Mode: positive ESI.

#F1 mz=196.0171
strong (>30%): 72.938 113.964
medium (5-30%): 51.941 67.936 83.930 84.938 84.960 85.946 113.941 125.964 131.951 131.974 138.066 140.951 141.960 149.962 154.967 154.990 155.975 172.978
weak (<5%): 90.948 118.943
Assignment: Likely inorganic or metal-containing ion. Retention time: 361 s.

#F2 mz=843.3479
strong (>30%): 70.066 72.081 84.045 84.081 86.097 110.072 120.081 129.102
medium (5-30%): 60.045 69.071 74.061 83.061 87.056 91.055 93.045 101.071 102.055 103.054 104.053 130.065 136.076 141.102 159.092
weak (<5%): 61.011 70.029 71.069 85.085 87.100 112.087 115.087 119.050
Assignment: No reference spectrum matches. No confident formula. Fragments with one fitting formula: 159.092 C10H11N2+, 141.102 C7H13N2O+, 136.076 C8H10NO+, 130.065 C9H8N+, 129.102 C6H13N2O+, 120.081 C8H10N+, 110.072 C5H8N3+, 103.054 C8H7+, 102.055 C4H8NO2+, 101.071 C4H9N2O+, 93.045 C5H5N2+, 91.055 C7H7+, 87.056 C3H7N2O+, 86.097 C5H12N+, 84.081 C5H10N+, 84.045 C4H6NO+, 83.061 C4H7N2+. Possible markers: 136.076 (tyrosine immonium), 120.081 (phenylalanine immonium), 110.072 (histidine immonium). Retention time: 361 s.

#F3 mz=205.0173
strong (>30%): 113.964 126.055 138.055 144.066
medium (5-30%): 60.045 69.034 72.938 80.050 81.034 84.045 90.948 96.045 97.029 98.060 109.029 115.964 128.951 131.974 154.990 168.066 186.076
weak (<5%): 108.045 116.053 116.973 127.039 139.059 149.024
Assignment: Reads as iron adduct ion (FeC7H9N4+). A better scan would help confirm this. Retention time: 363 s.

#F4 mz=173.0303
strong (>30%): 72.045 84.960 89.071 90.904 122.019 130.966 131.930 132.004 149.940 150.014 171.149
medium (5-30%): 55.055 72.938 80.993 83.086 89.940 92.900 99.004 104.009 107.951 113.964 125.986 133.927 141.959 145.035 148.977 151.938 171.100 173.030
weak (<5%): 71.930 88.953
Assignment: Likely inorganic or metal-containing ion. Retention time: 363 s.

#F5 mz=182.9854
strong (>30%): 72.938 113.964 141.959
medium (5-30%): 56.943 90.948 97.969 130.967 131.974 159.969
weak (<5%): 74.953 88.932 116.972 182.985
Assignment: Likely inorganic or metal-containing ion. Retention time: 364 s.

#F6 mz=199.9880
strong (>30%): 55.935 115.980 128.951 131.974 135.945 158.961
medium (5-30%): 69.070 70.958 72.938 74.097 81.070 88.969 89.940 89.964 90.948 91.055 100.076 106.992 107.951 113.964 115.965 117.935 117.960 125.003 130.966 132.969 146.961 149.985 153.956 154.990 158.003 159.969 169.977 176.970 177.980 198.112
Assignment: Likely inorganic or metal-containing ion. Retention time: 364 s.

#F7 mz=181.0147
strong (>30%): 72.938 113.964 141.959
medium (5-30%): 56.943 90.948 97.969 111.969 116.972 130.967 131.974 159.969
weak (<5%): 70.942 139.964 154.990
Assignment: Likely inorganic or metal-containing ion. Retention time: 365 s.

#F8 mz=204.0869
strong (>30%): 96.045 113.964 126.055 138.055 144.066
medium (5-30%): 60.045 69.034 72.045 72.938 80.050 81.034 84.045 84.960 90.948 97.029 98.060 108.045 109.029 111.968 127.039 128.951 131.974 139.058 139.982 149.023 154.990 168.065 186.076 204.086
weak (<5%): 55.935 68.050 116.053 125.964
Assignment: Composition C8H14NO5+; not identified further. Class: Organooxygen compounds. Retention time: 365 s.
Peak assignments: 60.045: C2H6NO+ loss of C6H8O4; 68.050: C4H6N+ loss of C4H8O5; 69.034: C4H5O+ loss of C4H9NO4; 72.045: C3H6NO+ loss of C5H8O4; 80.050: C5H6N+ loss of C3H8O5; 81.034: C5H5O+ loss of C3H9NO4; 84.045: C4H6NO+ loss of C4H8O4; 96.045: C5H6NO+ loss of C3H8O4; 97.029: C5H5O2+ loss of C3H9NO3; 98.060: C5H8NO+ loss of C3H6O4; 108.045: C6H6NO+ loss of C2H8O4; 109.029: C6H5O2+ loss of C2H9NO3; 126.055: C6H8NO2+ loss of C2H6O3; 127.039: C6H7O3+ loss of C2H7NO2; 138.055: C7H8NO2+ loss of CH6O3; 144.066: C6H10NO3+ loss of C2H4O2; 168.065: C8H10NO3+ loss of 2 H2O; 186.076: C8H12NO4+ loss of H2O; 204.086: C8H14NO5+ precursor

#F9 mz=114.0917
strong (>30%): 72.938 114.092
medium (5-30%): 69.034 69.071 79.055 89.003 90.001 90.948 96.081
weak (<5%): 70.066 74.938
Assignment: Best ion formula, uncertain: C6H12NO+. Retention time: 366 s.

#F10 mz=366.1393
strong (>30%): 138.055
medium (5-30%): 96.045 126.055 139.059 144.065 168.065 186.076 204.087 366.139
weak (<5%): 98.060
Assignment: Tentatively Gal.beta.1-4GlcNAc, CC(=O)NC1C(O)OC(CO)C(OC2OC(CO)C(O)C(O)C2O)C1O or a related isomer (C14H25NO11, [M+H-H2O]+). Class: Organooxygen compounds. Retention time: 367 s.
Peak assignments: 96.045: C5H6NO+; 98.060: C5H8NO+; 126.055: C6H8NO2+; 138.055: C7H8NO2+; 144.065: C6H10NO3+; 168.065: C8H10NO3+ loss of C6H14O7; 186.076: C8H12NO4+ loss of C6H12O6; 204.087: C8H14NO5+ loss of C6H10O5; 366.139: C14H24NO10+ precursor
Possible structures for C14H25NO11 [M+H-H2O]+ (probability): Gal.beta.1-4GlcNAc, CC(=O)NC1C(O)OC(CO)C(OC2OC(CO)C(O)C(O)C2O)C1O 52%; Glycan Lacto-N-biose, CC(=O)NC1C(O)OC(CO)C(O)C1OC1OC(CO)C(O)C(O)C1O 6%; other 42%

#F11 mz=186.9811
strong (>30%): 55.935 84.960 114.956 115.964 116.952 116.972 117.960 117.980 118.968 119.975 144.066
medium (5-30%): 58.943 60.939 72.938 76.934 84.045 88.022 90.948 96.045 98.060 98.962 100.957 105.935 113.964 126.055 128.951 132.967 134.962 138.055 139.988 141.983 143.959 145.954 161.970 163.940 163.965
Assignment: Likely inorganic or metal-containing ion. Retention time: 368 s.

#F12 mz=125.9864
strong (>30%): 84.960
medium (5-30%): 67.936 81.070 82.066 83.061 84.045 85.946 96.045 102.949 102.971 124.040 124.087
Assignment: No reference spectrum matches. No confident formula. Retention time: 368 s.

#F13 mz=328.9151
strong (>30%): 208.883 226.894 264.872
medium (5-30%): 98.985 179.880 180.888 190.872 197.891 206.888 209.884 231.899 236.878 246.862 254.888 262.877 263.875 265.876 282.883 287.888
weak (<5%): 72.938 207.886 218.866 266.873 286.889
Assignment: Likely inorganic or metal-containing ion. Retention time: 369 s.

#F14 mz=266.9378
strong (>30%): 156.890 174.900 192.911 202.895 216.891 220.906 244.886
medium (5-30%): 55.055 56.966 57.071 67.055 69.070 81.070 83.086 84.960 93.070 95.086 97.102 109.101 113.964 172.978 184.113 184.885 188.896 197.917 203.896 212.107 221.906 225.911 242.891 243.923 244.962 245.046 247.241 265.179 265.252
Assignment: Likely inorganic or metal-containing ion. Retention time: 369 s.

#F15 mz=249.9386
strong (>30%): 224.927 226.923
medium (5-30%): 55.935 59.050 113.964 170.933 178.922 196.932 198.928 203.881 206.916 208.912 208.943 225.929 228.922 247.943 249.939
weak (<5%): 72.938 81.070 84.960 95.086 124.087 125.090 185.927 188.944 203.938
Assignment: Likely inorganic or metal-containing ion. Retention time: 370 s.

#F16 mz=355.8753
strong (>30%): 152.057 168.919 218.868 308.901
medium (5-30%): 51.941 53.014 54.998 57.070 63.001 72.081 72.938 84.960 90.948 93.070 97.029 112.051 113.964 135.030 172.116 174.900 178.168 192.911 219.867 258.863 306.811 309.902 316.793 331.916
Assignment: Likely inorganic or metal-containing ion. Retention time: 371 s.

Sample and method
Source: Mus musculus
Instrument: Q Exactive
Preparation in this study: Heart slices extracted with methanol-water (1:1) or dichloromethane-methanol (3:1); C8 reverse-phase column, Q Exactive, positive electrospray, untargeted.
Run type: standard
Method: C8 column, positive mode, Q Exactive
Project: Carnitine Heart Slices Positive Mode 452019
